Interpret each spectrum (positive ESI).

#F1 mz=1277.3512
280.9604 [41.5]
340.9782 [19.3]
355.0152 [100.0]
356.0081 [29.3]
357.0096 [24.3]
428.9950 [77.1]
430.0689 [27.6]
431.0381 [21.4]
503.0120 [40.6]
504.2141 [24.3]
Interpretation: Likely siloxane background ion. A better scan would help confirm this. Estimated probability 0.93. Retention 26.2 min.

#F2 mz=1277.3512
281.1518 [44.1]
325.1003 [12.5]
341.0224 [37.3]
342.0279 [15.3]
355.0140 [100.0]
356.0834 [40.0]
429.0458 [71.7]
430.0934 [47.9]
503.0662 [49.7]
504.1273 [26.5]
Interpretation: Likely siloxane background ion. A better scan would help confirm this. Estimated probability 0.93. Retention 26.2 min.

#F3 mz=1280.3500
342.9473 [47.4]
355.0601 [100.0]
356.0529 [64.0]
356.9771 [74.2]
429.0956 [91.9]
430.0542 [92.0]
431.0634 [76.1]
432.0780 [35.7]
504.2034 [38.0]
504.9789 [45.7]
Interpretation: Likely siloxane background ion. A better scan would help confirm this. Estimated probability 0.93. Retention 26.2 min.

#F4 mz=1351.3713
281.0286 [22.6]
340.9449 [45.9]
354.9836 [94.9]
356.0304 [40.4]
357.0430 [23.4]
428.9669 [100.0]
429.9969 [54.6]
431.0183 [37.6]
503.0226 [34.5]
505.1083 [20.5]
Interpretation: Likely siloxane background ion. A better scan would help confirm this. Estimated probability 0.93. Retention 26.3 min.

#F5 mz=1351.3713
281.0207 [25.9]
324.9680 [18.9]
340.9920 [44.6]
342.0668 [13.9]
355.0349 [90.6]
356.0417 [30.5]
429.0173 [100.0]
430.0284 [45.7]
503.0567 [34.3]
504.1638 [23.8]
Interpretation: Likely siloxane background ion. A better scan would help confirm this. Estimated probability 0.93. Retention 26.3 min.

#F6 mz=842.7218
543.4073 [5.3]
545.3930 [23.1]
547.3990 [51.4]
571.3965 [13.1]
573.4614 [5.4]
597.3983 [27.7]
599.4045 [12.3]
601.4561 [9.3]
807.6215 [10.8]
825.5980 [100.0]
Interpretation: The ion is C53H96NO6+. A better scan would help confirm this. Much of the strong signal is not assigned to this ion. Retention 26.3 min.

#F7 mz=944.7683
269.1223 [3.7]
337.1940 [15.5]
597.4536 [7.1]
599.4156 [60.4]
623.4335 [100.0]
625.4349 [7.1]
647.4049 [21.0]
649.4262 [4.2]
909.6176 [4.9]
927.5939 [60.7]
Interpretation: Best ion formula, uncertain: C61H102NO6+. Retention 26.4 min.

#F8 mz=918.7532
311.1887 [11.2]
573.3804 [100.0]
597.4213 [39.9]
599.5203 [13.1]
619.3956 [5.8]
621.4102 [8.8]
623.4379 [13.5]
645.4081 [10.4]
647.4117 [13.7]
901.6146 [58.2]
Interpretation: Best ion formula, uncertain: C59H100NO6+. Much of the strong signal is not assigned to this ion. Retention 26.4 min.

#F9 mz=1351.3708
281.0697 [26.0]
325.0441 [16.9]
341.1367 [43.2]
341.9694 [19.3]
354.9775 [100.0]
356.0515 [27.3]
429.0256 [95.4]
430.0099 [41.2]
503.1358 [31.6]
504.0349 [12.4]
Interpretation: Likely siloxane background ion. A better scan would help confirm this. Estimated probability 0.93. Retention 26.5 min.

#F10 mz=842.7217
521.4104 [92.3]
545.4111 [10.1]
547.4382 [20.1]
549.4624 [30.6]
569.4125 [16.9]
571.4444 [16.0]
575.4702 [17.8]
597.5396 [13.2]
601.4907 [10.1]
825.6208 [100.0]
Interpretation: Best ion formula, uncertain: C53H96NO6+. Much of the strong signal is not assigned to this ion. Retention 26.5 min.

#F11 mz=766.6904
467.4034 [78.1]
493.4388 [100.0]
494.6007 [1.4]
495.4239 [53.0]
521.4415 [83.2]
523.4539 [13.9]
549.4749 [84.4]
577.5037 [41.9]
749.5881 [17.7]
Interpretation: The ion is C47H92NO6+. Retention 26.5 min.

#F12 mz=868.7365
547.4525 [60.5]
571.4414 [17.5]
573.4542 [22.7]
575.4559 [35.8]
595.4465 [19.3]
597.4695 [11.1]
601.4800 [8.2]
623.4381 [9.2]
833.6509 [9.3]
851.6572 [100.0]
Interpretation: Best ion formula, uncertain: C55H98NO6+. Much of the strong signal is not assigned to this ion. Retention 26.5 min.

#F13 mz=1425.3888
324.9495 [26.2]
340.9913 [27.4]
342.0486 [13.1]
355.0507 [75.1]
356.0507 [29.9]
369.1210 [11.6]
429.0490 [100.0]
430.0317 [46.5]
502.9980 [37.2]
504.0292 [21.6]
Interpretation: Likely siloxane background ion. A better scan would help confirm this. Estimated probability 0.93. Retention 26.6 min.

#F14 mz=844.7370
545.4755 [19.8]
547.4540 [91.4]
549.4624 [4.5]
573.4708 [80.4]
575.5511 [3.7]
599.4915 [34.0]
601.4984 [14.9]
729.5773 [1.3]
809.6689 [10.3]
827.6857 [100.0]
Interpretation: Best ion formula, uncertain: C53H98NO6+. Much of the strong signal is not assigned to this ion. Retention 26.6 min.

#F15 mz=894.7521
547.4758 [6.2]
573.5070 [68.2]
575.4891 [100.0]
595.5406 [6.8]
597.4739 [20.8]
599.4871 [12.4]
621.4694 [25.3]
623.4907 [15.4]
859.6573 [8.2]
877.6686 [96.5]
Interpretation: Best ion formula, uncertain: C57H100NO6+. Likely class: Glycerolipids. Estimated probability 0.80. Retention 26.6 min.
Annotated peaks: 573.5070 C34H69O6+; 575.4891 C36H65NO4+•; 597.4739 C38H63NO4+•; 623.4907 C40H65NO4+•

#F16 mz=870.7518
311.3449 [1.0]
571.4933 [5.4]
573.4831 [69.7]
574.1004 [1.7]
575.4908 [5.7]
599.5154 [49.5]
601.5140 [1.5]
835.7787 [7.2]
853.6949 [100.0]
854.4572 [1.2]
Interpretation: The ion is C55H100NO6+. Retention 26.7 min.

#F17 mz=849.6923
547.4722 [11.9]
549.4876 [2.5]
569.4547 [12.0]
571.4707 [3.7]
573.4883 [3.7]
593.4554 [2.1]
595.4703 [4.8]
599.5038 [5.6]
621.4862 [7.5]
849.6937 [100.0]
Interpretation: Best ion formula, uncertain: C53H94NaO6+. Retention 26.7 min.
Annotated peaks: 547.4722 C35H63O4+; 549.4876 C35H65O4+; 573.4883 C37H65O4+; 593.4554 C37H62NaO4+; 599.5038 C39H67O4+; 621.4862 C39H66NaO4+; 849.6937 C53H94NaO6+ (precursor)

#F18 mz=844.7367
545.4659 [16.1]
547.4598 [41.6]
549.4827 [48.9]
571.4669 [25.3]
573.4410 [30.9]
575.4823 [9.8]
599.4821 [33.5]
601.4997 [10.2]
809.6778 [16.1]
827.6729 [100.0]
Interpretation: The ion is C53H98NO6+. Retention 26.8 min.

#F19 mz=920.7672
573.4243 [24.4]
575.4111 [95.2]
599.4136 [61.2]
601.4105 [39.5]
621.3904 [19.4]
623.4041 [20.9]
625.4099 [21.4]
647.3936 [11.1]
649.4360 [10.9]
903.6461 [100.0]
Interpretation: Best ion formula, uncertain: C59H102NO6+. Much of the strong signal is not assigned to this ion. Retention 26.8 min.

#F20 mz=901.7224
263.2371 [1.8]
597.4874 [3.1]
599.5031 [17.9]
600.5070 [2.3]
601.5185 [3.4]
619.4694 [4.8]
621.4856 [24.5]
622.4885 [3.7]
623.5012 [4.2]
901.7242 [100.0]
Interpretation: Best ion formula, uncertain: C57H98NaO6+. Retention 26.8 min.
Annotated peaks: 263.2371 C18H31O+; 597.4874 C39H65O4+; 599.5031 C39H67O4+; 901.7242 C57H98NaO6+ (precursor)

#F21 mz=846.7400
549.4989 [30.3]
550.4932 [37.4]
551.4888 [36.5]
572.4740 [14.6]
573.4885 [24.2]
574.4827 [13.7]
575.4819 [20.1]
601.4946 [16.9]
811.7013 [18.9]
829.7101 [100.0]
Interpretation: Best ion formula, uncertain: C53H98NO6+. The selected precursor is its M+2 isotope peak. Retention 26.8 min.

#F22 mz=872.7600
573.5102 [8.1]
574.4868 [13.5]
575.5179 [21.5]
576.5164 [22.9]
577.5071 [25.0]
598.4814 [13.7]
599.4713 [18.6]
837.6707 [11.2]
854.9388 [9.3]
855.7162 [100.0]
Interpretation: The ion is C55H100NO6+. The selected precursor is its M+2 isotope peak. Retention 26.9 min.

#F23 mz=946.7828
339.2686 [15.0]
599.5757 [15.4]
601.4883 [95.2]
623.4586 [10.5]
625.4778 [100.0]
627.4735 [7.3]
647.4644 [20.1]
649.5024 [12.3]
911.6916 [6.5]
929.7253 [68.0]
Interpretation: The ion is C61H104NO6+. A better scan would help confirm this. Retention 26.9 min.

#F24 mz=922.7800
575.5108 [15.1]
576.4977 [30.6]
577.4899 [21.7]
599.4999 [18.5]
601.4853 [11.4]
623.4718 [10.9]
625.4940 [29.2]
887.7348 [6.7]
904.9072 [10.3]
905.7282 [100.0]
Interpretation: Best ion formula, uncertain: C59H104NO6+. A better scan would help confirm this. Much of the strong signal is not assigned to this ion. Retention 26.9 min.

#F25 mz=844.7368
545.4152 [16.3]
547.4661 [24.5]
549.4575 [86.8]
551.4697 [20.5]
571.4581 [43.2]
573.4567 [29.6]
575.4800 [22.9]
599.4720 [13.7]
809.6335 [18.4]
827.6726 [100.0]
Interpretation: The ion is C53H98NO6+. A better scan would help confirm this. Much of the strong signal is not assigned to this ion. Retention 26.9 min.

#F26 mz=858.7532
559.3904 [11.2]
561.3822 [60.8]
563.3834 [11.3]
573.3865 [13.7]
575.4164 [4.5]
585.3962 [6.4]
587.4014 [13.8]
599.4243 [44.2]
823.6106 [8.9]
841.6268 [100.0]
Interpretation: Best ion formula, uncertain: C54H100NO6+. Much of the strong signal is not assigned to this ion. Retention 27.0 min.

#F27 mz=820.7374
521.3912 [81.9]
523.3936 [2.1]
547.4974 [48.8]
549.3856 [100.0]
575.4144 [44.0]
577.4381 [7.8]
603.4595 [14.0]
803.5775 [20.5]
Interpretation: The ion is C51H98NO6+. A better scan would help confirm this. Much of the strong signal is not assigned to this ion. Retention 27.0 min.

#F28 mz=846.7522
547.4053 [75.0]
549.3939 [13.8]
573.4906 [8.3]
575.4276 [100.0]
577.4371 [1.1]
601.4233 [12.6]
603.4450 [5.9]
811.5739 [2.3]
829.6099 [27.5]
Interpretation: The ion is C53H100NO6+. A better scan would help confirm this. Much of the strong signal is not assigned to this ion. Retention 27.1 min.

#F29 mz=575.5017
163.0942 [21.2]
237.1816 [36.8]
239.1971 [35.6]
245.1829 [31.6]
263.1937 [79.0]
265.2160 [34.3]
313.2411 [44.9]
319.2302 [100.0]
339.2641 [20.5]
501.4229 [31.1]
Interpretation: The ion is C37H67O4+. A better scan would help confirm this. Much of the strong signal is not assigned to this ion. Retention 27.2 min.

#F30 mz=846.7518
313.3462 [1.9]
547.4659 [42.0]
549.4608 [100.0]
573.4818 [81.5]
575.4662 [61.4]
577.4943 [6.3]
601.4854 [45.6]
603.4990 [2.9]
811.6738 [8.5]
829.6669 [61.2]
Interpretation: Best ion formula, uncertain: C53H100NO6+. Much of the strong signal is not assigned to this ion. Retention 27.2 min.

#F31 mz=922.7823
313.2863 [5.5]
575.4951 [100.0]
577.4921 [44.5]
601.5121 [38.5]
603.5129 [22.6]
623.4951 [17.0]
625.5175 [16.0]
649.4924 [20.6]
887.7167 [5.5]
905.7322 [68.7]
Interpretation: The ion is C59H104NO6+. Retention 27.2 min.

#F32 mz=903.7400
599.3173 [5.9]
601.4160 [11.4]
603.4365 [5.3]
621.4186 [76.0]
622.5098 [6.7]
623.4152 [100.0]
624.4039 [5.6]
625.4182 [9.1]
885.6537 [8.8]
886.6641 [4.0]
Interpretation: The ion is C57H100NaO6+. A better scan would help confirm this. Retention 27.3 min.

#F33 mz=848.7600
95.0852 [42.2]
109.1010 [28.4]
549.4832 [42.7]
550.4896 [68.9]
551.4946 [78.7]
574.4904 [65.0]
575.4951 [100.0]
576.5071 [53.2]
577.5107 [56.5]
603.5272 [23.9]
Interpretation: The ion is C53H100NO6+. The selected precursor is its M+2 isotope peak. Retention 27.3 min.

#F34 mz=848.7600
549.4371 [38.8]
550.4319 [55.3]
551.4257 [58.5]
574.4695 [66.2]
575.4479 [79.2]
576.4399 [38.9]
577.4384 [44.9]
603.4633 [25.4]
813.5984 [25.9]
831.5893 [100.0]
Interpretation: The ion is C53H100NO6+. The selected precursor is its M+2 isotope peak. Retention 27.3 min.

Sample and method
Mass spectrometer: LTQ Velos ETD
Method: LC-MS/MS lipidomics, positive mode
Run type: pooled QC
Title: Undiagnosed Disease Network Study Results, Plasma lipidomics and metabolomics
